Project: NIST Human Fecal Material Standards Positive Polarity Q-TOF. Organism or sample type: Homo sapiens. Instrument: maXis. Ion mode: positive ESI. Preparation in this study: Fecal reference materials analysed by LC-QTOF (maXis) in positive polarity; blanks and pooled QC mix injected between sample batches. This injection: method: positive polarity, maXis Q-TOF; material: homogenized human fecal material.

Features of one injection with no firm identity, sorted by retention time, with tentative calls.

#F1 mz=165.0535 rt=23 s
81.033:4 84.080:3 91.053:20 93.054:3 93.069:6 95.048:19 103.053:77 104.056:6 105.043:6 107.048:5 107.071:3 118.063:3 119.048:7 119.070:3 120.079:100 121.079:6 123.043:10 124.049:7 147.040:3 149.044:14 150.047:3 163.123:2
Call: Neutral losses: C2H2O3 to 91.053. By mass alone: 103.053 C8H7+, 93.069 C7H9+, 91.053 C7H7+.

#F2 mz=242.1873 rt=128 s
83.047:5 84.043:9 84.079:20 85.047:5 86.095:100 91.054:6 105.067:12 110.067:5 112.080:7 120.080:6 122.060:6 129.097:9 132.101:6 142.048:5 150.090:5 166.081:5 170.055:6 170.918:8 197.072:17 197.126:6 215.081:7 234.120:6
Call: By mass alone: 120.080 C8H10N+, 91.054 C7H7+, 86.095 C5H12N+, 84.079 C5H10N+.

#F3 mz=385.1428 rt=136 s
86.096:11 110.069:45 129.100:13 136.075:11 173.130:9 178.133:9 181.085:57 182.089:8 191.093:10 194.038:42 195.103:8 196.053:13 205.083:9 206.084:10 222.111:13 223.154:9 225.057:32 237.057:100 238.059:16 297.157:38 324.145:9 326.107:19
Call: Best ion formula, uncertain: C17H25N2O6S+.
Annotated peaks: 237.057: C12H13O3S+; 225.057: C11H13O3S+; 222.111: C12H16NO3+; 206.084: C8H16NO3S+; 205.083: C12H13O3+; 195.103: C8H19O3S+; 181.085: C10H13O3+; 173.130: C13H17+; 136.075: C8H10NO+; 129.100: C6H13N2O+; 86.096: C5H12N+

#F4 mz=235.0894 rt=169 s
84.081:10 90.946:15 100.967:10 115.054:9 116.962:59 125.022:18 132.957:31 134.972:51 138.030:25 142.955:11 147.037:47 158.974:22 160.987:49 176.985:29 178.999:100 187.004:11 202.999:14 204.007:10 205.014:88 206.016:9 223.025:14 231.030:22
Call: Probably not a sample metabolite as such: iron adduct ion, FeC11H19N2+.

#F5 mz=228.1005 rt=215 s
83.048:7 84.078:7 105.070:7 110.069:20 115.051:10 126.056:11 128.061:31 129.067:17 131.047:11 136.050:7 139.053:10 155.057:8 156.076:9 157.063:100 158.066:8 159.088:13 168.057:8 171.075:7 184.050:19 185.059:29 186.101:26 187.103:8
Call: Ranked ion formulas (unconfirmed): C14H14NO2+, score 0.78. If C14H14NO2+: assigned ions: 185.059 C12H9O2+, 157.063 C11H9O+, 139.053 C11H7+, 131.047 C9H7O+, 105.070 C8H9+, 83.048 C5H7O+.

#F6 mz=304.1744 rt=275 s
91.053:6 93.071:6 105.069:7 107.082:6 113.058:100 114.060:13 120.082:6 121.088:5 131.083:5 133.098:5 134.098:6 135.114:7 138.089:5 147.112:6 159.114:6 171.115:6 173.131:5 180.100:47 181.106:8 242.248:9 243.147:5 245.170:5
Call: Ion C14H26NO6+, likely [M+NH4]+ of C14H22O6; structure open. A better scan would help confirm this.
Annotated peaks: 173.131: C13H17+; 171.115: C13H15+; 159.114: C12H15+; 131.083: C10H11+; 113.058: C6H9O2+; 105.069: C8H9+; 91.053: C7H7+
Candidates for C14H22O6 [M+NH4]+, with the chance of each: C=C(C)C(=O)OCCOCCOCCOC(=O)C(=C)C: 0.41; something else: 0.59

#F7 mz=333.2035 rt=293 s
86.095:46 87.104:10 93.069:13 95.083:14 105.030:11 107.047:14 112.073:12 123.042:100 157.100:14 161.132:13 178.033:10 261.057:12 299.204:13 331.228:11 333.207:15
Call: By mass alone: 161.132 C12H17+, 157.100 C12H13+, 93.069 C7H9+, 86.095 C5H12N+.

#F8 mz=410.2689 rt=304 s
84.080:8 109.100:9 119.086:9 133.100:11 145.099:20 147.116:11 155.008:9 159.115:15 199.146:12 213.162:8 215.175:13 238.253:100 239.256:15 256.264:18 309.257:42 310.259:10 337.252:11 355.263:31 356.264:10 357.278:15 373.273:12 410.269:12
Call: By mass alone: 159.115 C12H15+, 147.116 C11H15+, 133.100 C10H13+, 119.086 C9H11+, 109.100 C8H13+, 84.080 C5H10N+.

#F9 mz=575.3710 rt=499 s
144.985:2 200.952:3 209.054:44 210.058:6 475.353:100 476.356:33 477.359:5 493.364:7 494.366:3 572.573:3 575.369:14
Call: Ranked ion formulas (unconfirmed): C29H55N2O7S+, score 0.10.
